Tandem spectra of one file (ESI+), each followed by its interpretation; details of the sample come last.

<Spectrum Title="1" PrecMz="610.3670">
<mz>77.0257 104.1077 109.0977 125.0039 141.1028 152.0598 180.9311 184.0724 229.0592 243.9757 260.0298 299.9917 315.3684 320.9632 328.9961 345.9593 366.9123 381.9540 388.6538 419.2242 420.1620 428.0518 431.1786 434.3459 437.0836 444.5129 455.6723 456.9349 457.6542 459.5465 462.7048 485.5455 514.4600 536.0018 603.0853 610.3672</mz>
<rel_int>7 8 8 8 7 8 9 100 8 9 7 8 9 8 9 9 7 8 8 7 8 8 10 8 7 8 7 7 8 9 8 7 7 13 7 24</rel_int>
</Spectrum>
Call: Small ions: 141.1028 C7H13N2O+, 104.1077 C5H14NO+. Elutes at 536 s.

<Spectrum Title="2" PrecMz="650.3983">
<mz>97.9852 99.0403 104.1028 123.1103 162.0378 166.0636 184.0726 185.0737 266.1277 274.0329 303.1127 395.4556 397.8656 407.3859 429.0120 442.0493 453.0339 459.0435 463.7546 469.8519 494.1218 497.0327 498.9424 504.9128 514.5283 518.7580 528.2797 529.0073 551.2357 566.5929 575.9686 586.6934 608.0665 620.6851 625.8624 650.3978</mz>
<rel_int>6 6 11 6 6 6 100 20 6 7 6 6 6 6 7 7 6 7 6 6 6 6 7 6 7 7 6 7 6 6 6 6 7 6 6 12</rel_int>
<label>"" "" "" "" "" "C12H8N+" "" "" "" "" "C17H20O3P+" "" "" "C27H51O2+" "" "" "" "" "" "" "" "" "" "" "" "" "" "" "" "" "" "" "" "" "" "C32H61NO10P+ precursor"</label>
</Spectrum>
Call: A weak lead: PC 24:2;O2, C32H61NO10P, [M]+. Estimated probability 0.58. Elutes at 542 s.

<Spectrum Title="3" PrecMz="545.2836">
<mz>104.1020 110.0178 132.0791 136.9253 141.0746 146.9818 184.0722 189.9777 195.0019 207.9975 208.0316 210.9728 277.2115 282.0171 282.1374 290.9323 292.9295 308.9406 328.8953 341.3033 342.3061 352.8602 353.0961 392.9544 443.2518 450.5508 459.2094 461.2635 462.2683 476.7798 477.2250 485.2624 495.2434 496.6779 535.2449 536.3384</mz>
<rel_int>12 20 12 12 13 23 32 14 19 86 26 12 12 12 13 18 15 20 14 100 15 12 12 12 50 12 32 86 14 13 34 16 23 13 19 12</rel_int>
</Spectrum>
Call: Candidate ion formulas, none certain: C25H47NaO9P+, score 0.11. Precursor loses C2H4O2 to 485.2624. Elutes at 560 s.

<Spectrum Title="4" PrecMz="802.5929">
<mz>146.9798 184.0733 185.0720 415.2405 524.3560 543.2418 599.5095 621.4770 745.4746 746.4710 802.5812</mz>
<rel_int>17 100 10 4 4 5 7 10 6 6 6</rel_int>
<label>"C3HNO6+•" "" "" "" "" "" "" "" "" "" ""</label>
</Spectrum>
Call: Probably PC 36:2;O, C44H84NO9P, as [M+H]+. Estimated probability 0.74. Elutes at 789 s.

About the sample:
Species: Mus musculus
Instrument: maXis
Preparation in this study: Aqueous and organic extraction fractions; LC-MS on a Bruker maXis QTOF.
Extract: aqueous
Study: Mouse dataset
MassIVE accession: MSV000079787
